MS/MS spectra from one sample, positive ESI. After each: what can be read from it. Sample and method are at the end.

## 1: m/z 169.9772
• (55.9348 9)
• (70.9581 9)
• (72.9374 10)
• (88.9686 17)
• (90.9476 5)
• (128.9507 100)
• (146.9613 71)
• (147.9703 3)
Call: Reads as inorganic or metal-containing ion. Retention 5.0 min.

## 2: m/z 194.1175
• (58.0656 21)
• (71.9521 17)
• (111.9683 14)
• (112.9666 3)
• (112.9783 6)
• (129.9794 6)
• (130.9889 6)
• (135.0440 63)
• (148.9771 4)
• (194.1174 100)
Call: Likely formula C11H16NO2 ([M]+, ion C11H16NO2+). Retention 5.0 min.
Annotated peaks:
58.0656 = C3H8N+
135.0440 = C8H7O2+
194.1174 = C11H16NO2+ (precursor)
Candidates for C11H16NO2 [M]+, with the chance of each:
(4-carboxyphenyl)methyl-trimethylazanium, C[N+](C)(C)Cc1ccc(C(=O)O)cc1, p=48%
(3-carboxyphenyl)methyl-trimethylazanium, C[N+](C)(C)Cc1cccc(C(=O)O)c1, p=3%
not listed, p=49%

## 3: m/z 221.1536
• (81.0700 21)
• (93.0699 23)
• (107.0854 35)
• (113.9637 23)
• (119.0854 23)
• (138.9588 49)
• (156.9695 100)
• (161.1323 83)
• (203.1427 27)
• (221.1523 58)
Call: Likely formula C14H20O2 ([M+H]+, ion C14H21O2+). Retention 5.0 min.
Annotated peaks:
81.0700 = C6H9+
93.0699 = C7H9+
107.0854 = C8H11+
119.0854 = C9H11+
161.1323 = C12H17+
203.1427 = C14H19O+
221.1523 = C14H21O2+ (precursor)
Candidates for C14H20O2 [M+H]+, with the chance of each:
C=C1CCCC2(C)CC3OC(=O)CC3CC12, p=10%
not listed, p=90%

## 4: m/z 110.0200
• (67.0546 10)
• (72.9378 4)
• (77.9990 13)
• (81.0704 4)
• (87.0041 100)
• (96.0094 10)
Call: Probably not a sample metabolite as such: magnesium adduct ion, MgC2H4N3O+. A better scan would help confirm this. Retention 5.0 min.

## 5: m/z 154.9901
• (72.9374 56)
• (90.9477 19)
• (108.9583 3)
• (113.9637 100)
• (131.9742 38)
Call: Reads as inorganic or metal-containing ion. Retention 5.0 min.

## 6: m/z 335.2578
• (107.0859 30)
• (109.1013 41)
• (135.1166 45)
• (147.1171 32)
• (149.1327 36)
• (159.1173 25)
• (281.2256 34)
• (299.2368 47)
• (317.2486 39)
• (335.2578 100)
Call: [M+H]+ of C21H34O3; a weak lead is 11-Keto-pregnanediol, CC(O)C1CCC2C3CCC4CC(O)CCC4(C)C3C(=O)CC12C or something close to it. Class: Steroids and steroid derivatives. Retention 5.2 min.
Annotated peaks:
107.0859 = C8H11+
109.1013 = C8H13+
135.1166 = C10H15+
147.1171 = C11H15+
149.1327 = C11H17+
159.1173 = C12H15+
281.2256 = C21H29+
299.2368 = C21H31O+
317.2486 = C21H33O2+
335.2578 = C21H35O3+ (precursor)
Candidates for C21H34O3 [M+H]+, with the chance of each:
11-Keto-pregnanediol, CC(O)C1CCC2C3CCC4CC(O)CCC4(C)C3C(=O)CC12C, p=11%
not listed, p=89%

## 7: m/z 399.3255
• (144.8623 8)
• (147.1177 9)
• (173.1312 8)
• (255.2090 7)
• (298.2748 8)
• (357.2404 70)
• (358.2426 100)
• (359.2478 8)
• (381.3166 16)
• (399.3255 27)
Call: Ion formula C27H43O2+; adduct and structure open. A better scan would help confirm this. Much of the strong signal is not assigned to this ion. Retention 5.3 min.

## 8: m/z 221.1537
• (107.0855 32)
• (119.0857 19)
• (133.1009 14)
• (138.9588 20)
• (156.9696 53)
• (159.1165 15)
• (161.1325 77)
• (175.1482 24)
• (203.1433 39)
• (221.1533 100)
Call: Likely formula C14H20O2 ([M+H]+, ion C14H21O2+). Retention 5.4 min.
Annotated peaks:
107.0855 = C8H11+
119.0857 = C9H11+
133.1009 = C10H13+
159.1165 = C12H15+
161.1325 = C12H17+
175.1482 = C13H19+
203.1433 = C14H19O+
221.1533 = C14H21O2+ (precursor)
Candidates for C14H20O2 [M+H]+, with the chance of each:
C=C1CCCC2(C)CC3OC(=O)CC3CC12, p=10%
not listed, p=90%

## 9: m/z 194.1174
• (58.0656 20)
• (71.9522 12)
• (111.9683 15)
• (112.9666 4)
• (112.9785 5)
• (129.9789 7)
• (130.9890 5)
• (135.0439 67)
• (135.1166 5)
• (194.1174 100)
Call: Likely formula C11H16NO2 ([M]+, ion C11H16NO2+). Retention 5.4 min.
Annotated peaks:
58.0656 = C3H8N+
135.0439 = C8H7O2+
135.1166 = C10H15+
194.1174 = C11H16NO2+ (precursor)
Candidates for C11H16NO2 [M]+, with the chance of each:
(4-carboxyphenyl)methyl-trimethylazanium, C[N+](C)(C)Cc1ccc(C(=O)O)cc1, p=48%
(3-carboxyphenyl)methyl-trimethylazanium, C[N+](C)(C)Cc1cccc(C(=O)O)c1, p=3%
not listed, p=49%

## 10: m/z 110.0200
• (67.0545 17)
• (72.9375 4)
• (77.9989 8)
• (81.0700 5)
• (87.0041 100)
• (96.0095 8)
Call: Probably not a sample metabolite as such: magnesium adduct ion, MgC2H4N3O+. A better scan would help confirm this. Retention 5.4 min.

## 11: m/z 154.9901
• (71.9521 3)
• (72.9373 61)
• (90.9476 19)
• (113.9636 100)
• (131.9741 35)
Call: Reads as inorganic or metal-containing ion. Retention 5.5 min.

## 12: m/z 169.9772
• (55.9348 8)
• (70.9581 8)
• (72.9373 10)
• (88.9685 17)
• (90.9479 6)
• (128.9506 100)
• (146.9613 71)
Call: Reads as inorganic or metal-containing ion. Retention 5.5 min.

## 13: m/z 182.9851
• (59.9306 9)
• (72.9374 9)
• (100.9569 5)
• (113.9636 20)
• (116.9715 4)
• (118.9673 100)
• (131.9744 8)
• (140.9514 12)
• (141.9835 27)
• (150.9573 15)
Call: Reads as inorganic or metal-containing ion. Retention 5.5 min.

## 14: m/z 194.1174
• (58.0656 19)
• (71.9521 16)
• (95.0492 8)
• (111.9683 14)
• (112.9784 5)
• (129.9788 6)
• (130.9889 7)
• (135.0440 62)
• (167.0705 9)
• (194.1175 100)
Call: Likely formula C11H16NO2 ([M]+, ion C11H16NO2+). Retention 5.6 min.
Annotated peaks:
58.0656 = C3H8N+
95.0492 = C6H7O+
135.0440 = C8H7O2+
194.1175 = C11H16NO2+ (precursor)
Candidates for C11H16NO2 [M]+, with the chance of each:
(4-carboxyphenyl)methyl-trimethylazanium, C[N+](C)(C)Cc1ccc(C(=O)O)cc1, p=48%
(3-carboxyphenyl)methyl-trimethylazanium, C[N+](C)(C)Cc1cccc(C(=O)O)c1, p=3%
not listed, p=49%

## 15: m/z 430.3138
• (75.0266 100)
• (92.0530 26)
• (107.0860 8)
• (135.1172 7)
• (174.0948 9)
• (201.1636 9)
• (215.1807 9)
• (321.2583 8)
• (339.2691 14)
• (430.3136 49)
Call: Likely formula C27H47NO3S ([M+H-2H2O]+, ion C27H44NOS+). Retention 5.6 min.
Annotated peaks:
75.0266 = C3H7S+
92.0530 = C3H10NS+
107.0860 = C8H11+
135.1172 = C10H15+
174.0948 = C8H16NOS+
201.1636 = C15H21+
321.2583 = C24H33+
339.2691 = C24H35O+
430.3136 = C27H44NOS+ (precursor)
Candidates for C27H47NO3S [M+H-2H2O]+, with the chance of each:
CSCCNC(=O)CCC(C)C1CCC2C3C(O)CC4CC(O)CCC4(C)C3CCC12C, p=24%
CSCCNC(=O)CCC(C)C1CCC2C3CC(O)C4CC(O)CCC4(C)C3CCC12C (in silico), p=11%
CSCCNC(=O)CCC(C)C1CCC2C3CCC4CC(O)CCC4(C)C3CC(O)C12C, p=4%
not listed, p=61%

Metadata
Sample origin: Rattus
Mass spectrometer: Q Exactive
Preparation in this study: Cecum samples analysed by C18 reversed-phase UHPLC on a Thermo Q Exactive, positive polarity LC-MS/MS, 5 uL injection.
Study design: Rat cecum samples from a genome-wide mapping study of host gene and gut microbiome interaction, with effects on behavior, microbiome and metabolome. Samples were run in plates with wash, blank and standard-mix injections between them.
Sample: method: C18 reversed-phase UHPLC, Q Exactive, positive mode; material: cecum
Title: SEED - Rat Cecum
Keywords: SEED, CMI, rat, cecum
Accession: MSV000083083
